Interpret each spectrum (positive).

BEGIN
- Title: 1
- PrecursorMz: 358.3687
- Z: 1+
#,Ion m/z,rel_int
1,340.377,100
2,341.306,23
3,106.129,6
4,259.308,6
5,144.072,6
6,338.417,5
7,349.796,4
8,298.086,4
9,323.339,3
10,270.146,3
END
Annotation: Composition C22H48NO2+; not identified further. A better scan would help confirm this. RT = 993 s

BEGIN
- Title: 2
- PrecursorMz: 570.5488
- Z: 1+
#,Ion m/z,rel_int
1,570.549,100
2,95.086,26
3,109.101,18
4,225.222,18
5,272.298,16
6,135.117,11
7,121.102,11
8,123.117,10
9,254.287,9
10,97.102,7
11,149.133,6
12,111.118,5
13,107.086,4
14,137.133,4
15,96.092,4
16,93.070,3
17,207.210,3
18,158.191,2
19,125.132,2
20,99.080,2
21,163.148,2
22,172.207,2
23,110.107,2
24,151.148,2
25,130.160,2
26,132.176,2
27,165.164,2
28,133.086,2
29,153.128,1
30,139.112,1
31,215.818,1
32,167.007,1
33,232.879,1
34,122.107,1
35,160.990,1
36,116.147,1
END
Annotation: Ion formula probably C35H72NO4+. A better scan would help confirm this. Estimated probability 0.74. RT = 996 s.
Peak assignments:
  m/z 93.070 C7H9+
  m/z 95.086 C7H11+
  m/z 97.102 C7H13+
  m/z 99.080 C6H11O+
  m/z 107.086 C8H11+
  m/z 109.101 C8H13+
  m/z 111.118 C8H15+
  m/z 121.102 C9H13+
  m/z 123.117 C9H15+
  m/z 125.132 C9H17+
  m/z 130.160 C8H20N+
  m/z 135.117 C10H15+
  m/z 137.133 C10H17+
  m/z 139.112 C9H15O+
  m/z 149.133 C11H17+
  m/z 151.148 C11H19+
  m/z 153.128 C10H17O+
  m/z 158.191 C10H24N+
  m/z 163.148 C12H19+
  m/z 165.164 C12H21+
  m/z 172.207 C11H26N+
  m/z 225.222 C15H29O+
  m/z 570.549 C35H72NO4+ precursor

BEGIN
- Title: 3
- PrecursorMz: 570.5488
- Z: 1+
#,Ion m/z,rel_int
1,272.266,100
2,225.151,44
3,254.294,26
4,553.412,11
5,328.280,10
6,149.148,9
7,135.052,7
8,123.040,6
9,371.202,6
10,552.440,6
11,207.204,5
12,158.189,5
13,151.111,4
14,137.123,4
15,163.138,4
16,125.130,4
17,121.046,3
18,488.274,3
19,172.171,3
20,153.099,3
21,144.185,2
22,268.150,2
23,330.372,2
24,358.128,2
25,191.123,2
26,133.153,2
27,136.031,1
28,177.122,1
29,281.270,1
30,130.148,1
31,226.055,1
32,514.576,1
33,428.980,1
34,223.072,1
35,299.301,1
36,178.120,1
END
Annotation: Ion formula probably C35H72NO4+. A better scan would help confirm this. Much of the strong signal is not assigned to this ion. RT = 996 s

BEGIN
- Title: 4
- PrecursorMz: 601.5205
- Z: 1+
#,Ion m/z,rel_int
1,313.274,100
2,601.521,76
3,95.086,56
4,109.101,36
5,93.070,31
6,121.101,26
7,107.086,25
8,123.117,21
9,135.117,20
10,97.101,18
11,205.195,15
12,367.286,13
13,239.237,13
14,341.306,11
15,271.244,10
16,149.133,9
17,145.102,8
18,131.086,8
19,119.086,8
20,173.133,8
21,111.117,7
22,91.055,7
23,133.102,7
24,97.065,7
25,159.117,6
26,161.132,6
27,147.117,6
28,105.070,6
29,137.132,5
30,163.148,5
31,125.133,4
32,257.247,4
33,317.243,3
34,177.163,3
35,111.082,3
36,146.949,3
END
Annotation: Ion formula probably C39H69O4+. RT = 996 s.
Peak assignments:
  m/z 91.055 C7H7+
  m/z 93.070 C7H9+
  m/z 95.086 C7H11+
  m/z 97.065 C6H9O+
  m/z 97.101 C7H13+
  m/z 105.070 C8H9+
  m/z 107.086 C8H11+
  m/z 109.101 C8H13+
  m/z 111.117 C8H15+
  m/z 119.086 C9H11+
  m/z 121.101 C9H13+
  m/z 123.117 C9H15+
  m/z 131.086 C10H11+
  m/z 133.102 C10H13+
  m/z 135.117 C10H15+
  m/z 137.132 C10H17+
  m/z 145.102 C11H13+
  m/z 147.117 C11H15+
  m/z 149.133 C11H17+
  m/z 159.117 C12H15+
  m/z 161.132 C12H17+
  m/z 163.148 C12H19+
  m/z 173.133 C13H17+
  m/z 205.195 C15H25+
  m/z 239.237 C16H31O+
  m/z 271.244 C20H31+
  m/z 313.274 C19H37O3+
  m/z 341.306 C21H41O3+
  m/z 367.286 C22H39O4+
  m/z 601.521 C39H69O4+ precursor

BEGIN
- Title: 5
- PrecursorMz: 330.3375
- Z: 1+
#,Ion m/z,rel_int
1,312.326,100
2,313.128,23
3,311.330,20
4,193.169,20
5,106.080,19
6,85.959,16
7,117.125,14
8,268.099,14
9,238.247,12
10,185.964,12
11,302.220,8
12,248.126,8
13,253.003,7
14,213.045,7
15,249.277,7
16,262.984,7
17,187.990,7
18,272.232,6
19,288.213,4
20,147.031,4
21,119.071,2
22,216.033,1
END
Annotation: Composition C20H44NO2+; not identified further. Much of the strong signal is not assigned to this ion. RT = 999 s

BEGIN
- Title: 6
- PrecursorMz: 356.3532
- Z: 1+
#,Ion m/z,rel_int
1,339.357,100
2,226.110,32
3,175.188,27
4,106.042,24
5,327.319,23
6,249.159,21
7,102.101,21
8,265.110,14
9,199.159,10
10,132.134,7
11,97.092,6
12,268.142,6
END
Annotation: Ion formula probably C22H46NO2+. RT = 1001 s

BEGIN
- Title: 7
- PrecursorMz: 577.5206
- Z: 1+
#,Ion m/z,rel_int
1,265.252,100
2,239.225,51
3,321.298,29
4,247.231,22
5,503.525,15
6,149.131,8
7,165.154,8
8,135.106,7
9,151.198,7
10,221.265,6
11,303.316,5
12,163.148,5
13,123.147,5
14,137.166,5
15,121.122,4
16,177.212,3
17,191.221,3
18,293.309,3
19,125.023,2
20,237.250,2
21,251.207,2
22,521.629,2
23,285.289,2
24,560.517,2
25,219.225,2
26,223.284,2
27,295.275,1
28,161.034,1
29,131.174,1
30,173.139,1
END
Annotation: Composition C37H69O4+; not identified further. RT = 1005 s

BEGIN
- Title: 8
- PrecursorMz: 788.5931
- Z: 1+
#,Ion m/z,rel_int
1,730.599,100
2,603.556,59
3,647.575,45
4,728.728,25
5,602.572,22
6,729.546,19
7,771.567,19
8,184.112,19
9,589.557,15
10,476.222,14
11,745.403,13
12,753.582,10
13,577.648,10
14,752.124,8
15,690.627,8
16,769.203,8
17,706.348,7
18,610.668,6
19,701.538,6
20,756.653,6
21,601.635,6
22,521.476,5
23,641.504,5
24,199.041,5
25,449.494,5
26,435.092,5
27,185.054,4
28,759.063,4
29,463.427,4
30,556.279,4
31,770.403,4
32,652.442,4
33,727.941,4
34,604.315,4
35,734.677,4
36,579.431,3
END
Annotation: Mass differences fit NH3 to 771.567, C2H8NO4P to 647.575. RT = 1005 s

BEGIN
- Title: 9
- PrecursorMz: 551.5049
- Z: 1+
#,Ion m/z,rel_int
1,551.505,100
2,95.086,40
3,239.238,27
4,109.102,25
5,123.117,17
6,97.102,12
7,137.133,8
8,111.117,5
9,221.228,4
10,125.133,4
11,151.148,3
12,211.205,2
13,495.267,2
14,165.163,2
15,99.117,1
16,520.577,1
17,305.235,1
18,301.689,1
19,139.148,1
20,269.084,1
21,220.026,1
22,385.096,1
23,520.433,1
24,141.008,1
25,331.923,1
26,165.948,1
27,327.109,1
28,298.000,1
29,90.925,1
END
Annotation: Composition C35H67O4+; not identified further. Class: Glycerolipids. Estimated probability 1.00. RT = 1006 s.
Peak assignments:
  m/z 95.086 C7H11+
  m/z 97.102 C7H13+
  m/z 109.102 C8H13+
  m/z 111.117 C8H15+
  m/z 123.117 C9H15+
  m/z 125.133 C9H17+
  m/z 137.133 C10H17+
  m/z 151.148 C11H19+
  m/z 165.163 C12H21+
  m/z 211.205 C14H27O+
  m/z 221.228 C16H29+
  m/z 239.238 C16H31O+
  m/z 551.505 C35H67O4+ precursor

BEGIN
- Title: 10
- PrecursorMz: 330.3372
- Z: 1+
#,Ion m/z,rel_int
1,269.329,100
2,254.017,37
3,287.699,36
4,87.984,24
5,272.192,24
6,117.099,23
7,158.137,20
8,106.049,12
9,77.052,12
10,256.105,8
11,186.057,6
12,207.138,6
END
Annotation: Ion formula probably C20H44NO2+. Much of the strong signal is not assigned to this ion. RT = 1008 s

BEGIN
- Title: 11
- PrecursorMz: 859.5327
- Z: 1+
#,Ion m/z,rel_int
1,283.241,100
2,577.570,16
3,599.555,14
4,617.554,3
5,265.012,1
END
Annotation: Composition C43H81NaO13P+; not identified further. A better scan would help confirm this. RT = 1013 s

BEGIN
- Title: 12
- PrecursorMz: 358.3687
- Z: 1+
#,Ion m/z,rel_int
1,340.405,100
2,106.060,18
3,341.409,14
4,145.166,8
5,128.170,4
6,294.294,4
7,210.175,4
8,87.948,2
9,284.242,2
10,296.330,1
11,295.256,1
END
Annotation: Ion formula probably C22H48NO2+. Much of the strong signal is not assigned to this ion. RT = 1013 s

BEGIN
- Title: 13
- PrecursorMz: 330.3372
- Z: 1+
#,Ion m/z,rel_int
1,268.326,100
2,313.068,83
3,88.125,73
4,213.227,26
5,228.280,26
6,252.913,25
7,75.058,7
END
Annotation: Ion formula probably C20H44NO2+. Much of the strong signal is not assigned to this ion. RT = 1017 s

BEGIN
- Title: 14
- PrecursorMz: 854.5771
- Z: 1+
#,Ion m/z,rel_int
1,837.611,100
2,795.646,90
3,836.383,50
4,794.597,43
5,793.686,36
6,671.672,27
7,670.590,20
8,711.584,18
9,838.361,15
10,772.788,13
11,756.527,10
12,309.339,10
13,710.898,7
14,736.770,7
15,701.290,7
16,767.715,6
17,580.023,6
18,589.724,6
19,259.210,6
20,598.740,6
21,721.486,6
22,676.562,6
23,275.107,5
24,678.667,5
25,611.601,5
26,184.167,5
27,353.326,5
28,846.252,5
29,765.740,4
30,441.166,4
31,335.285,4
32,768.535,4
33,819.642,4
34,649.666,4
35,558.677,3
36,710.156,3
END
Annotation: Ion formula probably C43H85NO13P+. A better scan would help confirm this. Much of the strong signal is not assigned to this ion. RT = 1021 s

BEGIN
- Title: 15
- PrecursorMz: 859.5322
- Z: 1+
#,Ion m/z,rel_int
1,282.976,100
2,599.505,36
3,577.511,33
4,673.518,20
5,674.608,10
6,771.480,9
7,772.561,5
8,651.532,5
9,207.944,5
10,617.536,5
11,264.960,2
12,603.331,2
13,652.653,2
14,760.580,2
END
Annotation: Ion formula probably C43H81NaO13P+. A better scan would help confirm this. RT = 1022 s

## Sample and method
Sample origin: Homo sapiens
Mass spectrometer: LTQ Orbitrap Velos
Study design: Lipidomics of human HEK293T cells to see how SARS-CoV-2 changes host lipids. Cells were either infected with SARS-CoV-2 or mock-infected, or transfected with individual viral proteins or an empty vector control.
Sample: strain: HEK293T; material: cells; treatment: viral protein orf8 plasmid; time: 48 h
Study: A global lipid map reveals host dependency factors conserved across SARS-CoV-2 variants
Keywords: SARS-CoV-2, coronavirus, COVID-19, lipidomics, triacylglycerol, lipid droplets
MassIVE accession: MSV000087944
